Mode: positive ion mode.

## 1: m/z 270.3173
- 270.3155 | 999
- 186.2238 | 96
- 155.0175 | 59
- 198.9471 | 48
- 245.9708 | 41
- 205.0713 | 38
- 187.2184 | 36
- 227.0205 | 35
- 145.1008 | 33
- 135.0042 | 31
The ion is C18H40N+. A better scan would help confirm this. RT 4.1 min.

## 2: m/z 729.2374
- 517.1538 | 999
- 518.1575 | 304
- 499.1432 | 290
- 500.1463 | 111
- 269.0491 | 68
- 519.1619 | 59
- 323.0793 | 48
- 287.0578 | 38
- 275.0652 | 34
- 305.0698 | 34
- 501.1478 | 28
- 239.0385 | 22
Ranked ion formulas (unconfirmed): C34H42NaO16+, score 0.12. RT 3.6 min.

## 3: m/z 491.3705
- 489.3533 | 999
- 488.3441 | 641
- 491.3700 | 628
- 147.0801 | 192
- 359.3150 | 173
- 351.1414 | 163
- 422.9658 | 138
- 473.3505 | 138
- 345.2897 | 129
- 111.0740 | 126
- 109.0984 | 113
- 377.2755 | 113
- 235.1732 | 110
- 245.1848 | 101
Best ion formula, uncertain: C30H51O5+. A better scan would help confirm this. RT 5.1 min.

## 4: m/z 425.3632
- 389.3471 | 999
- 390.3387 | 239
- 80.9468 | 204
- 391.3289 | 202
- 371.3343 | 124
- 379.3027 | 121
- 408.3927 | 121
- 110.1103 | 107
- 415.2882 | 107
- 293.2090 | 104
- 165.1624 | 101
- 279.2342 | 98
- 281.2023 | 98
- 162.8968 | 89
The ion is C26H49O4+. A better scan would help confirm this. RT 5.0 min.

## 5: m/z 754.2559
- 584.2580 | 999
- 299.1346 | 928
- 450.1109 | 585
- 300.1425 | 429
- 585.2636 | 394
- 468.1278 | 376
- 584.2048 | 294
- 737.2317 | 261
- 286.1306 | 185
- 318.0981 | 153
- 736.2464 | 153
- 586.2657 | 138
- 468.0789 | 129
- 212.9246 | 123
Precursor loses NH3 to 737.2317, H2O to 736.2464. Ranked ion formulas (unconfirmed): C34H44NO18+, score 0.59. If C34H44NO18+: fragments: 737.2317 C34H41O18+, 736.2464 C34H42NO17+, 468.1278 C24H22NO9+, 450.1109 C13H24NO16+, 318.0981 C16H16NO6+, 300.1425 C14H22NO6+, 299.1346 C11H23O9+, 286.1306 C13H20NO6+. RT 3.9 min.

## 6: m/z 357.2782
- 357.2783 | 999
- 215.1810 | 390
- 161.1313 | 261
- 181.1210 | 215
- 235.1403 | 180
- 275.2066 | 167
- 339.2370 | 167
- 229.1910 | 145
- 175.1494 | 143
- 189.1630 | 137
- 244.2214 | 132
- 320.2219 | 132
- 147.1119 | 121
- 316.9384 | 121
Best ion formula, uncertain: C24H37O2+. RT 4.1 min.

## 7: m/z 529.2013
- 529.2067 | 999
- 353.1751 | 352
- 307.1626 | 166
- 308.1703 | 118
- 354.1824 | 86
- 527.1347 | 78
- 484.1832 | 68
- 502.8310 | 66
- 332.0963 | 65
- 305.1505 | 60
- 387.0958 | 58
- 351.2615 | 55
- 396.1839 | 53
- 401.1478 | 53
Best ion formula, uncertain: C26H34NaO10+. A better scan would help confirm this. RT 3.6 min.

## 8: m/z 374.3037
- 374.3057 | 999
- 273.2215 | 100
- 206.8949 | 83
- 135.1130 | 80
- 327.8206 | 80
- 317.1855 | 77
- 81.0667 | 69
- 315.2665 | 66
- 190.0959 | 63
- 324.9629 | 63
Best ion formula, uncertain: C22H41NNaO2+. This ion alone may not settle the call. (p = 0.78). RT 5.0 min.

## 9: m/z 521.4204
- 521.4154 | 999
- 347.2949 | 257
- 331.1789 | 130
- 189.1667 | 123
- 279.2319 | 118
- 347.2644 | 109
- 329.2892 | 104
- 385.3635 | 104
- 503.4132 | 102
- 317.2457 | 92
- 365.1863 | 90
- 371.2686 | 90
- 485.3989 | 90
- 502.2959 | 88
Best ion formula, uncertain: C32H57O5+. RT 4.9 min.

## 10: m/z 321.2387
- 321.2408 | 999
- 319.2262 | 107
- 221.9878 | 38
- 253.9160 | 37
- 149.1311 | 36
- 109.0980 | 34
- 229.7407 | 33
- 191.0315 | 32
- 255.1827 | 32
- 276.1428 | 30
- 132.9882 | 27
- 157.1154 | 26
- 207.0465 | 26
Best ion formula, uncertain: C20H33O3+. A better scan would help confirm this. RT 4.8 min.

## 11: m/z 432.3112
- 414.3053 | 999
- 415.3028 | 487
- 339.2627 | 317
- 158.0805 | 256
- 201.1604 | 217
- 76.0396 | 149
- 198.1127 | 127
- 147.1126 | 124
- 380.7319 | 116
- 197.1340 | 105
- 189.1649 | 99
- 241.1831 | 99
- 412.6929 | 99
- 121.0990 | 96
The ion is C26H42NO4+. RT 3.7 min.

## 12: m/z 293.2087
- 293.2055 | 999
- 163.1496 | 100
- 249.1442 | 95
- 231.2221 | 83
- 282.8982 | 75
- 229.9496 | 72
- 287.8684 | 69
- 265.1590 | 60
Best ion formula, uncertain: C16H30NaO3+. This ion alone may not settle the call. RT 4.5 min.

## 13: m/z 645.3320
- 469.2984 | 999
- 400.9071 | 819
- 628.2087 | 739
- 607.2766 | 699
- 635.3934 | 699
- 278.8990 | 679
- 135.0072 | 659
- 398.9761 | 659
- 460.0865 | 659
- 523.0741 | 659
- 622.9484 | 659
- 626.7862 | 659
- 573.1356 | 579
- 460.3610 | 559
Best ion formula, uncertain: C33H50NaO11+. A better scan would help confirm this. RT 3.9 min.

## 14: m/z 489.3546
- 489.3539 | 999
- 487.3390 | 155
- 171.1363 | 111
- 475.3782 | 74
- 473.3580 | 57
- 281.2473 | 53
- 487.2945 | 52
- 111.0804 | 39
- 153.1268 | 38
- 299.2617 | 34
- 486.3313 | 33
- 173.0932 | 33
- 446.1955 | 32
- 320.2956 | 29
The ion is C30H49O5+. A better scan would help confirm this. RT 5.1 min.

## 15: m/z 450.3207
- 414.3018 | 999 C26H40NO3+ (2 H2O lost)
- 415.3029 | 430
- 339.2653 | 261 C24H35O+
- 321.2573 | 232 C24H33+
- 432.3081 | 165 C26H42NO4+ (H2O lost)
- 266.1728 | 109 C15H24NO3+
- 215.1787 | 90 C16H23+
- 201.1668 | 88
- 158.0824 | 85 C7H12NO3+
- 432.2616 | 82
- 433.3126 | 81
- 329.2616 | 75
- 175.1056 | 63
- 176.1493 | 62
Likely formula C26H43NO5 ([M+H]+, ion C26H44NO5+). Likely class: Steroids and steroid derivatives. (p = 0.90). RT 3.7 min.
Chance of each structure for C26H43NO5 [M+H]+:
- glycodeoxycholic acid, CC(CCC(=O)NCC(=O)O)C1CCC2C3CCC4CC(O)CCC4(C)C3CC(O)C12C 0.30
- Glycohyodeoxycholic acid, CC(CCC(=O)NCC(=O)O)C1CCC2C3CC(O)C4CC(O)CCC4(C)C3CCC12C 0.05
- other 0.65

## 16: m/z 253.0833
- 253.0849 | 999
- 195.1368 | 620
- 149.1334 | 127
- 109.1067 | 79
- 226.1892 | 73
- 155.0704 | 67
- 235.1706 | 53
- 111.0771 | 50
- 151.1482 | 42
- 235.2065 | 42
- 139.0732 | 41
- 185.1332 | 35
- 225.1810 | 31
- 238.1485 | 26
The ion is C14H14NaO3+. This ion alone may not settle the call. RT 3.6 min.

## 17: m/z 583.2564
- 583.2553 | 999 C33H35N4O6+ precursor
- 297.1235 | 483
- 298.1292 | 102
- 299.1408 | 48
- 269.1235 | 35 C11H17N4O4+
- 221.0753 | 28 C7H13N2O6+
- 470.7379 | 27
- 351.1900 | 27 C18H27N2O5+
- 347.0146 | 26
- 525.2388 | 26 C32H33N2O5+ (CH2N2O lost)
- 147.0934 | 25 C9H11N2+
- 273.0853 | 25
- 279.1155 | 25
- 334.1444 | 25 C21H20NO3+
Best ion formula, uncertain: C33H35N4O6+. (p = 0.55). RT 3.7 min.
Chance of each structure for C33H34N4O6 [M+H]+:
- C=CC1=C(C)C(=O)NC1=Cc1[nH]c(Cc2[nH]c3c(c2CCC(=O)O)C(C)C2=C(C=C)C(=O)NC2=C3)c(CCC(=O)O)c1C 0.07
- COc1cn2c(c(Cc3c4n(cc(OC)c3=O)-c3c(ccnc3CC(C)C)C4O)c1=O)C(=O)c1ccnc(CC(C)C)c1-2 (in silico) 0.03
- other 0.90

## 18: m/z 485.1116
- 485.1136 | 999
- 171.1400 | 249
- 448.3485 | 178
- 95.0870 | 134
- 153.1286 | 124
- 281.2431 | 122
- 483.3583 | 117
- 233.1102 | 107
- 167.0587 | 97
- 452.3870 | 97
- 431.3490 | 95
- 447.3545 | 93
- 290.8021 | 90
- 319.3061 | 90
Best ion formula, uncertain: C23H21F3N2NaO3S+. This ion alone may not settle the call. RT 5.1 min.

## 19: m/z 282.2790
- 282.2782 | 999 C18H36NO+ precursor
- 265.2509 | 165 C18H33O+ (NH3 lost)
- 247.2418 | 140 C18H31+ (H2O + NH3 lost)
- 97.1023 | 91 C7H13+
- 83.0833 | 90
- 135.1185 | 73 C10H15+
- 114.0900 | 68 C6H12NO+
- 121.0986 | 60
- 111.1160 | 57 C8H15+
- 212.2027 | 56 C13H26NO+ (C5H10 lost)
- 111.0836 | 54
- 266.2538 | 54
- 243.2288 | 49
- 184.1662 | 48
Probably FA 18:1 amide, C18H35NO, as [M+H]+. (p = 0.88). RT 5.2 min.

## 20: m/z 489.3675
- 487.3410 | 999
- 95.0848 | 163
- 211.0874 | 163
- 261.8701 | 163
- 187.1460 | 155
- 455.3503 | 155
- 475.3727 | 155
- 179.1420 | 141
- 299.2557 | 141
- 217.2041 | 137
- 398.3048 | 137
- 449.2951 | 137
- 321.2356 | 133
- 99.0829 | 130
Precursor loses C3H9NO2 to 398.3048. RT 5.0 min.

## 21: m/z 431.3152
- 431.3148 | 999 C27H43O4+ precursor
- 395.2957 | 420 C27H39O2+ (2 H2O lost)
- 413.3061 | 213 C27H41O3+ (H2O lost)
- 298.2331 | 135
- 97.0630 | 116 C6H9O+
- 377.2831 | 97 C27H37O+ (3 H2O lost)
- 177.1315 | 93
- 396.3099 | 82
- 367.3232 | 72
- 151.1078 | 62
- 270.2109 | 61
- 253.1971 | 60 C19H25+
- 429.2992 | 58
- 385.3110 | 57 C26H41O2+ (CH2O2 lost)
Best ion formula, uncertain: C27H43O4+. (p = 0.80). RT 4.4 min.

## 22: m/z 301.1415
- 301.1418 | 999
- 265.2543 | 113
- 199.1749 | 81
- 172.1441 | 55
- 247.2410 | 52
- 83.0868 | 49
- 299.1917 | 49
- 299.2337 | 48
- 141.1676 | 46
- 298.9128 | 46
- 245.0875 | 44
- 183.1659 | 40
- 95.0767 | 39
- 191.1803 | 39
Best ion formula, uncertain: C16H22NaO4+. A better scan would help confirm this. RT 4.7 min.

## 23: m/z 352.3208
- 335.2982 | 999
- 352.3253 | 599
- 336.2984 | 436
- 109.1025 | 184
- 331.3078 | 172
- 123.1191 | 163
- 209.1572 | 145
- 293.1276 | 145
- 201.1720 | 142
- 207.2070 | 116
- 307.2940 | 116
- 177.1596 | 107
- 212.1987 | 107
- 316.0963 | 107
Fragments with one fitting formula: 109.1025 C8H13+. RT 5.1 min.

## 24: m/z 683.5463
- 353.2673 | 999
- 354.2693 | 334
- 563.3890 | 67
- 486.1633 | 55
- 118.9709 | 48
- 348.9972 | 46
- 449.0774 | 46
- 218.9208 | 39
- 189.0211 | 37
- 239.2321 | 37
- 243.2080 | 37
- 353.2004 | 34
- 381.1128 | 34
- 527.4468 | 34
Best ion formula, uncertain: C38H76NaO8+. A better scan would help confirm this. (p = 0.89). RT 5.2 min.

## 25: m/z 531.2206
- 531.2211 | 999 C26H36NaO10+ precursor
- 355.1888 | 256
- 309.1828 | 172
- 485.2159 | 96 C25H34NaO8+ (CH2O2 lost)
- 356.1904 | 94
- 494.2944 | 78
- 217.1067 | 40
- 496.4677 | 39
- 357.2011 | 35 C20H30NaO4+
- 495.2960 | 35
- 488.2774 | 34
- 267.1313 | 33
- 506.2683 | 32
- 199.0188 | 30
Best ion formula, uncertain: C26H36NaO10+. (p = 0.80). RT 3.8 min.

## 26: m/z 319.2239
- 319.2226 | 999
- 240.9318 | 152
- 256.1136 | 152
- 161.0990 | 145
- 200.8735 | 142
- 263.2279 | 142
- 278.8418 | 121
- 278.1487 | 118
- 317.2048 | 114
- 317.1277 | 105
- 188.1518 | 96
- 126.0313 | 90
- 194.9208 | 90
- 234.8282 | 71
Best ion formula, uncertain: C20H31O3+. A better scan would help confirm this. Much of the strong signal is not assigned to this ion. RT 4.6 min.

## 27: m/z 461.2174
- 285.1840 | 999 C19H25O2+
- 267.1754 | 335 C19H23O+
- 286.1886 | 263
- 215.1051 | 196 C14H15O2+
- 185.0946 | 165 C13H13O+
- 250.1831 | 126
- 109.0972 | 69
- 144.0168 | 67
- 225.1262 | 67 C16H17O+
- 137.1321 | 65 C10H17+
- 312.0644 | 65
- 305.0618 | 61 C15H13O7+
- 231.0276 | 59 C12H7O5+
- 378.9472 | 59
Best ion formula, uncertain: C25H33O8+. (p = 0.80). RT 3.6 min.

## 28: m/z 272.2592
- 254.2503 | 999 C16H32NO+ (H2O lost)
- 272.2586 | 704 C16H34NO2+ precursor
- 255.2455 | 190
- 186.2157 | 83
- 214.9153 | 77
- 153.8261 | 69
- 88.9346 | 57
- 111.1156 | 57 C8H15+
- 256.2608 | 57
- 256.2073 | 55
- 254.2164 | 54
The ion is C16H34NO2+. A better scan would help confirm this. (p = 0.95). RT 3.7 min.
Chance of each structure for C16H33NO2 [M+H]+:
- 3-dehydrohexadecasphinganine, CCCCCCCCCCCCCC(=O)C(N)CO 0.14
- other 0.86

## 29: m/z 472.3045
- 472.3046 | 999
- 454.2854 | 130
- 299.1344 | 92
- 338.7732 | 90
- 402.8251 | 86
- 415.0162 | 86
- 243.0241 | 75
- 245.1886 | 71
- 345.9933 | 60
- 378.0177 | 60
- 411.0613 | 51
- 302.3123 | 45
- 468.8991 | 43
The ion is C26H43NNaO5+. This ion alone may not settle the call. RT 3.8 min.

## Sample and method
Organism or sample type: Homo sapiens
MS platform: maXis
Study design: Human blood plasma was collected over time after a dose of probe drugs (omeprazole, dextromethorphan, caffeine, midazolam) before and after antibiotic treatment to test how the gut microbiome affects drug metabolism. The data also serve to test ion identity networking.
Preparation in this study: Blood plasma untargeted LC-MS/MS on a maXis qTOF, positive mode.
This injection: clinical group: after antibiotics; treatment: probe drugs (omeprazole, dextromethorphan, caffeine, midazolam); time: 360 min after dosing; method: LC-MS/MS positive mode maXis; material: blood plasma
Study: INN - Drug Metabolism Blood
Tags: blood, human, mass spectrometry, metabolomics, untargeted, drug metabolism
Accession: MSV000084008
